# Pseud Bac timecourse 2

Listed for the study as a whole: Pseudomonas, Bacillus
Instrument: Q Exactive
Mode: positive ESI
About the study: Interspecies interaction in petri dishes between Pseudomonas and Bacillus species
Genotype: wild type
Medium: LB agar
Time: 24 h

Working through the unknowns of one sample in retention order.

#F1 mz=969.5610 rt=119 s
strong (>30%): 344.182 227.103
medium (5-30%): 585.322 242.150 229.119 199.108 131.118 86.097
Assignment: By mass alone: 131.118 C6H15N2O+, 86.097 C5H12N+. No confident formula. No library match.

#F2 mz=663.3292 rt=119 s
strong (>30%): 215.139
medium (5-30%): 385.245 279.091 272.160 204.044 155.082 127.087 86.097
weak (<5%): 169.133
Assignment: By mass alone: 155.082 C7H11N2O2+, 127.087 C6H11N2O+, 86.097 C5H12N+. No confident formula. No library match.

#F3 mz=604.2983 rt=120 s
strong (>30%): 604.298 [C29H42N5O9+ (precursor)] 489.235 [C24H33N4O7+] 326.171 [C15H24N3O5+] 261.123 [C14H17N2O3+] 233.129 [C13H17N2O2+] 227.103 [C10H15N2O4+] 197.129 [C10H17N2O2+] 169.134 [C9H17N2O+] 136.076 [C8H10NO+] 116.071 [C5H10NO2+]
medium (5-30%): 461.240 [C23H33N4O6+] 441.234 [C20H33N4O7+] 360.192 [C19H26N3O4+] 342.182 [C19H24N3O3+] 314.186 [C18H24N3O2+] 293.113 [C14H17N2O5+] 245.111 229.119 [C10H17N2O4+] 209.092 [C10H13N2O3+] 201.124 [C9H17N2O3+] 181.097 [C9H13N2O2+] 98.060 [C5H8NO+]
weak (<5%): 390.166 298.175 265.119 217.133 126.055 84.044 [C4H6NO+]
Assignment: [M+H]+ of C29H41N5O9; probably beta-casochemotide-1, CC(C)C(NC(=O)C1CCCN1C(=O)C(N)Cc1ccc(O)cc1)C(=O)NC(CCC(=O)O)C(=O)N1CCCC1C(=O)O or a near isomer. Estimated probability 0.79.
Chance of each structure for C29H41N5O9 [M+H]+: beta-casochemotide-1, CC(C)C(NC(=O)C1CCCN1C(=O)C(N)Cc1ccc(O)cc1)C(=O)NC(CCC(=O)O)C(=O)N1CCCC1C(=O)O, p=79% | something else, p=21%

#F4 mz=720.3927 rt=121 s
strong (>30%): 720.391 [C32H55N7NaO10+ (precursor)]
medium (5-30%): 676.368 658.389 619.343 [C28H48N6NaO8+] 614.366 575.319 476.282 375.237
weak (<5%): 702.380 [C32H53N7NaO9+ (loss of H2O)] 550.289 522.289 504.279 486.264 478.266 444.261 432.259 361.194 354.167 308.160 307.174 [C13H24N4NaO3+] 243.135 241.082 217.135 [C13H17N2O+] 215.140 [C10H19N2O3+] 197.129 [C10H17N2O2+] 102.055 [C4H8NO2+] 86.097 [C5H12N+] 84.045 [C4H6NO+]
Assignment: Ion C32H55N7NaO10+, likely [M+Na]+ of C32H55N7O10; structure open. Estimated probability 0.93.

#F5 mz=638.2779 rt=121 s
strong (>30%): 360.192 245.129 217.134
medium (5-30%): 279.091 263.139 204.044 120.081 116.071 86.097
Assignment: By mass alone: 120.081 C8H10N+, 116.071 C5H10NO2+, 86.097 C5H12N+. Often a marker: 120.081 (phenylalanine immonium); isomers are possible. Candidate ion formulas, none certain: C26H44N3O15+ (score 0.37, explains 98%). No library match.

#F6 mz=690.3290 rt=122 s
strong (>30%): 316.151 294.144 [C14H20N3O4+] 229.119 [C10H17N2O4+] 217.082 [C8H13N2O5+] 189.087 [C7H13N2O4+] 187.108 [C8H15N2O3+] 171.077 [C7H11N2O3+] 84.081 [C5H10N+]
medium (5-30%): 445.193 375.188 344.145 343.162 [C14H23N4O6+] 298.140 [C13H20N3O5+] 270.145 [C12H20N3O4+] 246.145 [C10H20N3O4+] 244.093 [C9H14N3O5+] 229.154 [C11H21N2O3+] 226.083 212.092 [C10H14NO4+] 201.123 [C9H17N2O3+] 199.072 [C8H11N2O4+] 183.149 [C10H19N2O+] 132.102 [C6H14NO2+] 129.103 [C6H13N2O+] 129.066 [C5H9N2O2+] 102.055 [C4H8NO2+] 86.097 [C5H12N+] 84.045 [C4H6NO+]
Assignment: Ion formula probably C28H48N7O13+. Estimated probability 0.59.

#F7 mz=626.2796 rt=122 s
strong (>30%): 626.280 [C29H41N5NaO9+ (precursor)]
medium (5-30%): 529.227 [C24H34N4NaO8+ (loss of C5H7NO)] 519.233 511.213 483.221 [C23H32N4NaO6+] 354.179 226.119 [C10H16N3O3+]
weak (<5%): 510.498 463.216 [C20H32N4NaO7+] 461.200 [C20H30N4NaO7+] 450.533 422.176 420.173 400.188 382.175 364.151 345.178 327.167 [C14H23N4O5+] 301.116 [C14H18N2NaO4+] 283.107 [C16H15N2O3+] 241.904 231.099 [C12H16NaO3+] 212.104 [C9H14N3O3+] 179.079 [C7H12N2NaO2+] 129.102 [C6H13N2O+] 115.087 [C5H11N2O+] 110.071 [C5H8N3+] 86.097 [C5H12N+]
Assignment: [M+Na]+ of C29H41N5O9; a weak lead is beta-casochemotide-1, CC(C)C(NC(=O)C1CCCN1C(=O)C(N)Cc1ccc(O)cc1)C(=O)NC(CCC(=O)O)C(=O)N1CCCC1C(=O)O or something close to it. Class: Polypeptides. Estimated probability 0.66.
Chance of each structure for C29H41N5O9 [M+Na]+: beta-casochemotide-1, CC(C)C(NC(=O)C1CCCN1C(=O)C(N)Cc1ccc(O)cc1)C(=O)NC(CCC(=O)O)C(=O)N1CCCC1C(=O)O, p=66% | something else, p=34%

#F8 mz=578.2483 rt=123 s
strong (>30%): 203.085 175.090 [C7H15N2OS+] 132.102 [C6H14NO2+] 127.087 [C6H11N2O+] 86.097 [C5H12N+]
medium (5-30%): 447.155 [C17H27N4O8S+] 376.172 [C15H26N3O8+] 358.161 [C15H24N3O7+] 332.128 [C13H22N3O5S+] 316.187 [C14H26N3O5+] 312.156 [C14H22N3O5+] 261.091 247.129 [C10H19N2O5+] 245.077 [C9H13N2O6+] 227.067 [C9H11N2O5+] 211.144 [C11H19N2O2+] 201.123 [C9H17N2O3+] 199.071 [C8H11N2O4+] 183.149 [C10H19N2O+] 181.061 [C8H9N2O3+] 155.082 [C7H11N2O2+] 136.076 [C8H10NO+] 104.053 [C4H10NS+] 102.055 [C4H8NO2+]
weak (<5%): 376.118 [C14H22N3O7S+] 366.166 [C17H24N3O6+] 84.045 [C4H6NO+] 82.065 [C5H8N+]
Assignment: Ion C23H40N5O10S+, likely [M+H]+ of C23H39N5O10S; structure open. This scan alone may not settle the call. Estimated probability 0.85.

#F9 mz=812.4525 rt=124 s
strong (>30%): 528.303 318.166 [C13H24N3O6+] 312.192 [C15H26N3O4+] 285.156 217.119 [C9H17N2O4+] 211.144 [C11H19N2O2+] 186.087 [C7H12N3O3+] 183.149 [C10H19N2O+] 158.093 [C6H12N3O2+]
medium (5-30%): 596.341 510.293 497.271 300.155 [C13H22N3O5+] 294.181 [C15H24N3O3+] 268.166 [C13H22N3O3+] 268.129 [C12H18N3O4+] 267.145 [C12H19N4O3+] 257.160 [C11H21N4O3+] 226.119 [C10H16N3O3+] 215.139 [C10H19N2O3+] 199.108 [C9H15N2O3+] 171.113 [C8H15N2O2+] 141.066 [C6H9N2O2+] 86.097 [C5H12N+]
weak (<5%): 382.209 287.135 181.097 99.056 [C4H7N2O+]
Assignment: Ion formula probably C36H62N9O12+. Estimated probability 0.74.

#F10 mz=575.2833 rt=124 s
strong (>30%): 575.283 [C27H39N6O8+ (precursor)] 428.214 [C18H30N5O7+] 331.161 [C13H23N4O6+] 245.129 [C14H17N2O2+] 226.119 [C10H16N3O3+] 217.134 [C13H17N2O+] 120.081 [C8H10N+]
medium (5-30%): 470.241 [C24H32N5O5+] 323.171 314.135 [C13H20N3O6+] 313.151 [C13H21N4O5+] 244.130 [C10H18N3O4+] 234.108 [C8H16N3O5+] 217.083 216.098 [C8H14N3O4+] 198.124 [C9H16N3O2+] 195.113 [C10H15N2O2+] 126.055 [C6H8NO2+] 115.087 [C5H11N2O+] 101.071 [C4H9N2O+] 98.060 [C5H8NO+]
weak (<5%): 557.270 442.245 342.181 [C19H24N3O3+] 341.183 199.071 [C8H11N2O4+] 106.050 [C3H8NO3+] 84.045 [C4H6NO+]
Assignment: [M+H]+ of C27H38N6O8; probably NC(=O)CCC(NC(=O)C1CCCN1C(=O)C1CCCN1C(=O)C(N)Cc1ccccc1)C(=O)NC(CO)C(=O)O or a near isomer. Class: Polypeptides. Estimated probability 0.79.
Chance of each structure for C27H38N6O8 [M+H]+: NC(=O)CCC(NC(=O)C1CCCN1C(=O)C1CCCN1C(=O)C(N)Cc1ccccc1)C(=O)NC(CO)C(=O)O, p=79% | something else, p=21%

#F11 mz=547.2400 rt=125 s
strong (>30%): 377.190 [C14H30N2NaO8+] 301.195 300.192 [C14H26N3O4+] 285.086 [C13H14N2NaO4+] 262.127 [C9H21NNaO6+] 261.124 [C14H17N2O3+] 234.132 233.129 [C13H17N2O2+] 229.119 [C10H17N2O4+] 228.135 [C10H18N3O3+] 211.144 [C11H19N2O2+] 184.153 183.150 [C10H19N2O+] 170.060 [C11H8NO+] 159.092 [C10H11N2+] 136.076 [C8H10NO+] 116.071 [C5H10NO2+] 101.071 [C4H9N2O+] 86.097 [C5H12N+] 84.045 [C4H6NO+]
medium (5-30%): 376.186 [C19H26N3O5+] 302.114 [C15H16N3O4+] 246.144 [C8H21N3NaO4+] 244.093 [C9H14N3O5+] 212.147 183.114 [C9H15N2O2+] 143.118 [C7H15N2O+] 130.065 [C9H8N+]
Assignment: Ion formula probably C24H36N4NaO9+. This ion alone may not settle the call. Estimated probability 0.56.

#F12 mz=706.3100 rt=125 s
strong (>30%): 428.215 261.090 [C10H17N2O4S+] 200.103 [C8H14N3O3+] 182.093 [C8H12N3O2+] 154.098 [C7H12N3O+] 104.053 [C4H10NS+]
medium (5-30%): 688.299 [C28H46N7O11S+ (loss of H2O)] 558.183 [C17H32N7O12S+] 557.203 [C22H33N6O9S+] 442.178 [C14H28N5O11+] 376.118 331.145 314.116 [C17H12N7+] 251.122 [C13H19N2OS+] 247.129 [C10H19N2O5+] 233.096 227.068 [C10H7N6O+] 226.118 [C10H16N3O3+] 217.082 [C8H13N2O5+] 183.076 [C8H11N2O3+] 172.108 [C7H14N3O2+] 155.082 [C7H11N2O2+] 132.102 [C6H14NO2+] 120.081 [C8H10N+] 102.055 [C4H8NO2+] 101.071 [C4H9N2O+] 86.097 [C5H12N+] 84.045 [C4H6NO+]
Assignment: Ion C28H48N7O12S+, likely [M+H]+ of C28H47N7O12S; structure open. Estimated probability 0.77.

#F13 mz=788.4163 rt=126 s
strong (>30%): 788.416 [C33H58N9O13+ (precursor)] 241.130 [C10H17N4O3+]
medium (5-30%): 771.390 [C33H55N8O13+ (loss of NH3)] 675.331 [C27H47N8O12+] 269.124 227.103 [C10H15N2O4+] 199.108 [C9H15N2O3+] 157.108 [C6H13N4O+] 112.087 [C5H10N3+] 86.097 [C5H12N+]
weak (<5%): 658.305 [C27H44N7O12+] 528.281 [C26H42NO10+] 511.253 483.258 [C21H35N6O7+] 360.196 286.151 [C11H20N5O4+] 258.157 [C10H20N5O3+] 243.134 229.155 [C11H21N2O3+] 226.119 [C10H16N3O3+] 225.124 [C11H17N2O3+] 215.139 [C10H19N2O3+] 181.097 [C9H13N2O2+] 140.082 [C6H10N3O+] 132.102 [C6H14NO2+] 115.087 [C5H11N2O+] 102.055 [C4H8NO2+] 84.045 [C4H6NO+]
Assignment: Ion C33H58N9O13+, likely [M+H]+ of C33H57N9O13; structure open. Estimated probability 0.85.
Chance of each structure for C33H57N9O13 [M+H]+: CC(C)CC(NC(=O)C(CCC(=O)O)NC(=O)C(CCC(=O)O)NC(=O)C(CC(C)C)NC(=O)C(CCC(=O)O)NC(=O)C(N)CCCN=C(N)N)C(=O)O, p=19% | something else, p=81%

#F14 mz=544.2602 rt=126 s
strong (>30%): 326.135 [C14H20N3O6+] 197.092 [C9H13N2O3+] 102.055 [C4H8NO2+] 86.097 [C5H12N+]
medium (5-30%): 298.139 [C13H20N3O5+] 219.134 [C9H19N2O4+] 127.087 [C6H11N2O+] 84.045 [C4H6NO+]
weak (<5%): 439.220 411.224 201.124 [C9H17N2O3+] 155.082
Assignment: Ion C23H38N5O10+, likely [M+H]+ of C23H37N5O10; structure open. Estimated probability 0.71.

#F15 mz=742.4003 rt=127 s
strong (>30%): 742.399 [C33H56N7O12+ (precursor)] 397.208 383.191 284.124 [C12H18N3O5+] 155.082 [C7H11N2O2+]
medium (5-30%): 643.327 595.345 496.276 468.282 382.178 369.213 355.198 300.155 [C13H22N3O5+] 256.130 [C11H18N3O4+] 254.149 247.129 [C10H19N2O5+] 243.134 [C11H19N2O4+] 215.140 [C10H19N2O3+] 213.160 [C11H21N2O2+] 197.128 [C10H17N2O2+] 187.072 185.165 [C10H21N2O+] 169.133 [C9H17N2O+] 127.087 [C6H11N2O+] 86.097 [C5H12N+]
Assignment: [M+H]+ of C33H55N7O12; a weak lead is CCC(C)C(NC(=O)C(CCC(=O)O)NC(=O)CNC(=O)C1CCCN1C(=O)C(N)C(C)C)C(=O)NC(C(=O)NC(CCC(=O)O)C(=O)O)C(C)C or something close to it. Estimated probability 0.55.
Chance of each structure for C33H55N7O12 [M+H]+: CCC(C)C(NC(=O)C(CCC(=O)O)NC(=O)CNC(=O)C1CCCN1C(=O)C(N)C(C)C)C(=O)NC(C(=O)NC(CCC(=O)O)C(=O)O)C(C)C, p=55% | CC(C)CC(NC(=O)C(CCC(=O)O)NC(=O)CNC(=O)C1CCCN1C(=O)C(N)C(C)C)C(=O)NC(C(=O)NC(CCC(=O)O)C(=O)O)C(C)C (in silico), p=3% | something else, p=42%
